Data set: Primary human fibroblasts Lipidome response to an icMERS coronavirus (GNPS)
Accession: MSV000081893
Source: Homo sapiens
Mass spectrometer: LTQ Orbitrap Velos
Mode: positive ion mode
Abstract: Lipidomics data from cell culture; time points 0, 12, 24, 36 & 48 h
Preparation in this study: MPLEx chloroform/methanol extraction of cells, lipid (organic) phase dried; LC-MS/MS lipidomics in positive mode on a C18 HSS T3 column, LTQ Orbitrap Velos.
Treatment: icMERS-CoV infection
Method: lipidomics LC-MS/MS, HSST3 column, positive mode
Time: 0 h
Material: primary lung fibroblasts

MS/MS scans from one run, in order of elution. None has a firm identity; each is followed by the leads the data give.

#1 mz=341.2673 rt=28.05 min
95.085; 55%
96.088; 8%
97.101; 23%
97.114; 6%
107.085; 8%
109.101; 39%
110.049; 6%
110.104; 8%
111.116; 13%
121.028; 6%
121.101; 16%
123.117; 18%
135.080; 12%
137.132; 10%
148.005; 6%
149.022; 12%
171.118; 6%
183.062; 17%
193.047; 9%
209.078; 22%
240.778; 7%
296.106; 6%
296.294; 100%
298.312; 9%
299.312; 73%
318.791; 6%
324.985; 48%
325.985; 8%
Tentative composition C20H37O4+.

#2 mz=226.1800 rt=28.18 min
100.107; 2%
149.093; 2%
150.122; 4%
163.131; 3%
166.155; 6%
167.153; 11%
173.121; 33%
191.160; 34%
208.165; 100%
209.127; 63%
The ion is C13H24NO2+. This scan alone may not settle the call. Much of the strong signal is not assigned to this ion.

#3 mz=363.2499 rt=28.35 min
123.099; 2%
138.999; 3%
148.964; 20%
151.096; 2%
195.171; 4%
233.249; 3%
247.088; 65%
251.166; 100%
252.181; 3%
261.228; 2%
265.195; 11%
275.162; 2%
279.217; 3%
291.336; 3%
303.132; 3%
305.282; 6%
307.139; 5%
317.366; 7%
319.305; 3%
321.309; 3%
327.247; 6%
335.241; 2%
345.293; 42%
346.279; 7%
The ion is C20H36NaO4+. This scan alone may not settle the call.

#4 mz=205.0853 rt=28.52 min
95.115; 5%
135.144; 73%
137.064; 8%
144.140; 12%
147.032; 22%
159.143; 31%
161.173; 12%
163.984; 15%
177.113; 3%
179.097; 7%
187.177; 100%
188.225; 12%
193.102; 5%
The ion is C12H13O3+. This scan alone may not settle the call. Much of the strong signal is not assigned to this ion.

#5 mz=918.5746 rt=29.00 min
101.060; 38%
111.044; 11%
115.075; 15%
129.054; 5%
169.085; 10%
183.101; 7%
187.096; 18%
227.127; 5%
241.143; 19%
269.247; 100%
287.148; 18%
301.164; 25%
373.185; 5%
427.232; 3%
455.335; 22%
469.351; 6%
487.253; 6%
Tentative composition C47H84NO16+. Confidence 0.51.
Peaks:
101.060 C5H9O2+
111.044 C6H7O2+
115.075 C6H11O2+
129.054 C6H9O3+
169.085 C9H13O3+
183.101 C10H15O3+
187.096 C9H15O4+
227.127 C12H19O4+
241.143 C13H21O4+
269.247 C17H33O2+
287.148 C14H23O6+
301.164 C15H25O6+
373.185 C18H29O8+
455.335 C26H47O6+
469.351 C27H49O6+
487.253 C24H39O10+

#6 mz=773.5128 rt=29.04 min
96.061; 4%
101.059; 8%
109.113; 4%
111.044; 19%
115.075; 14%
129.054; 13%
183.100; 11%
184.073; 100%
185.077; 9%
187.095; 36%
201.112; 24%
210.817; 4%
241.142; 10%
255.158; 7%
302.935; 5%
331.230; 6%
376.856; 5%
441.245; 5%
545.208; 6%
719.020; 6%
By mass alone: 129.054 C6H9O3+, 115.075 C6H11O2+.

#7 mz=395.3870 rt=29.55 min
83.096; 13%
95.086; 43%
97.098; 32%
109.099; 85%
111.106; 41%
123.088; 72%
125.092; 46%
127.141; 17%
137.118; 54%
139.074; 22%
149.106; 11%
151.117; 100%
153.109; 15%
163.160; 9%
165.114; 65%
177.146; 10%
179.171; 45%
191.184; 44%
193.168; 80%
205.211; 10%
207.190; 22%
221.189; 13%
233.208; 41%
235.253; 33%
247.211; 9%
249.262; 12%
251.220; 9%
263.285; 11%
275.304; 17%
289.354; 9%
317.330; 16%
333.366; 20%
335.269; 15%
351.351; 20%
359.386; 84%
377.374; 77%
The ion is C26H51O2+. This scan alone may not settle the call. Much of the strong signal is not assigned to this ion.

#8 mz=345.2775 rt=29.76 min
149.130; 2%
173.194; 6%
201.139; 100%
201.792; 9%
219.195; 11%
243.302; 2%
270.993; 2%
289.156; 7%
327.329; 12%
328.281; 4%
The ion is C23H37O2+. This scan alone may not settle the call. Much of the strong signal is not assigned to this ion.

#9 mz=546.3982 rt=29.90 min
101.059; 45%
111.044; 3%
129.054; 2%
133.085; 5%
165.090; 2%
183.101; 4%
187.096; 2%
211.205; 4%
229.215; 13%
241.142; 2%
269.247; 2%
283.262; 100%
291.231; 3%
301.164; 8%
Formula candidates: C29H56NO8+ (97% of fragment height). Assuming C29H56NO8+: fragment formulas: 301.164 C15H25O6+, 283.262 C18H35O2+, 229.215 C14H29O2+, 101.059 C5H9O2+.

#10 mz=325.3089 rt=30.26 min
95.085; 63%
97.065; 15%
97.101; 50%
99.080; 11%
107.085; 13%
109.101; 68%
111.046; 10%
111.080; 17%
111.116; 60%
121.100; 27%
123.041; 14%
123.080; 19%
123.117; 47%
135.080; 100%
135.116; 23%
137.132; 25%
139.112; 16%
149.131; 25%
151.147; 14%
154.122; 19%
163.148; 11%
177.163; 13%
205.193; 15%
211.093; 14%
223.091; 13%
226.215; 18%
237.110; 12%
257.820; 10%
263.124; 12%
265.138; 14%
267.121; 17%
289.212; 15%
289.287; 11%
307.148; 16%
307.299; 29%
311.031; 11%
Likely formula C21H40O2 ([M+H]+, ion C21H41O2+). Confidence 0.91.
Peaks:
95.085 C7H11+
97.065 C6H9O+
97.101 C7H13+
99.080 C6H11O+
107.085 C8H11+
109.101 C8H13+
111.080 C7H11O+
111.116 C8H15+
121.100 C9H13+
123.080 C8H11O+
123.117 C9H15+
135.116 C10H15+
137.132 C10H17+
139.112 C9H15O+
149.131 C11H17+
163.148 C12H19+
177.163 C13H21+
289.287 C21H37+ (2 H2O lost)
307.299 C21H39O+ (H2O lost)

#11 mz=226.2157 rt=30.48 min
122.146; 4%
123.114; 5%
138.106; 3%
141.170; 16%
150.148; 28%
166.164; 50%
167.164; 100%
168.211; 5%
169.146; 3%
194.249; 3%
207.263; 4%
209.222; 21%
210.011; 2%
Tentative composition C14H28NO+. This scan alone may not settle the call. Much of the strong signal is not assigned to this ion.

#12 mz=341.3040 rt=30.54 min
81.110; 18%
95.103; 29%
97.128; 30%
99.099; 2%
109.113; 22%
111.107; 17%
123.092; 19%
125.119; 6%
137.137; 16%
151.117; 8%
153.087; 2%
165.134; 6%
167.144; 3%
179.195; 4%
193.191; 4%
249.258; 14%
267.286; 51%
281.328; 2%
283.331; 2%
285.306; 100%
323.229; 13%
The ion is C21H41O3+. This scan alone may not settle the call. Much of the strong signal is not assigned to this ion.

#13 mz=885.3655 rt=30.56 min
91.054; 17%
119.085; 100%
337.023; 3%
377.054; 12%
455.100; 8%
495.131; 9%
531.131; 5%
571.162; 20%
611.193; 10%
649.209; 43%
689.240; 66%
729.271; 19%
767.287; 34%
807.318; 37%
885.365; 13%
Likely formula C53H58O8P2 ([M+H]+, ion C53H59O8P2+). Confidence 0.74.
Candidates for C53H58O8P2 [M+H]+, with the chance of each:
CC(C)(c1ccccc1)c1ccc(OP2(=O)OCC3(CO2)COP(=O)(Oc2ccc(C(C)(C)c4ccccc4)cc2C(C)(C)c2ccccc2)OC3)c(C(C)(C)c2ccccc2)c1, p=0.41
something else, p=0.59
Peaks:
91.054 C7H7+
119.085 C9H11+
377.054 C14H19O8P2+
729.271 C41H47O8P2+
807.318 C47H53O8P2+ (C6H6 lost)
885.365 C53H59O8P2+ (precursor)

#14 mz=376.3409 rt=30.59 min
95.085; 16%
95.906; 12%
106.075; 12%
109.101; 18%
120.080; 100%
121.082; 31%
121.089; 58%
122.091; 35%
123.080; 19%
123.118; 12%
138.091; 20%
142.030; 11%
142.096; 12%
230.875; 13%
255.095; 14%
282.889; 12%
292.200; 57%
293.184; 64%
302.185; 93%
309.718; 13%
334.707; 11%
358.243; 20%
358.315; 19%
By mass alone: 120.080 C8H10N+, 109.101 C8H13+, 95.085 C7H11+. Commonly read as 120.080 (phenylalanine immonium), though other structures fit.

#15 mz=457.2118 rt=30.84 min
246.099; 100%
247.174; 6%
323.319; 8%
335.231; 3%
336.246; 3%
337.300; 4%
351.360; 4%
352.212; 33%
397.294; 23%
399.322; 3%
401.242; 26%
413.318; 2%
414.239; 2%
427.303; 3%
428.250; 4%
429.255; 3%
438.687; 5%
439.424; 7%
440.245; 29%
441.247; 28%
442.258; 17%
Tentative composition C29H25N6+. This scan alone may not settle the call. Much of the strong signal is not assigned to this ion.

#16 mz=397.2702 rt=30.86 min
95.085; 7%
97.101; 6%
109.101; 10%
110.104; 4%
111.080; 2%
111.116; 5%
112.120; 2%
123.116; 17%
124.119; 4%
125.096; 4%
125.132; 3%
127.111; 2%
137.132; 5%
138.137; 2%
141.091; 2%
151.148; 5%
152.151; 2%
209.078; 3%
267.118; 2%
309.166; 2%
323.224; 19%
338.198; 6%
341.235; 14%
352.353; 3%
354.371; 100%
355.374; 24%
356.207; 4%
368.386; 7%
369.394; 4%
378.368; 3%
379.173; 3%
By mass alone: 137.132 C10H17+, 123.116 C9H15+, 111.116 C8H15+, 109.101 C8H13+, 97.101 C7H13+, 95.085 C7H11+.
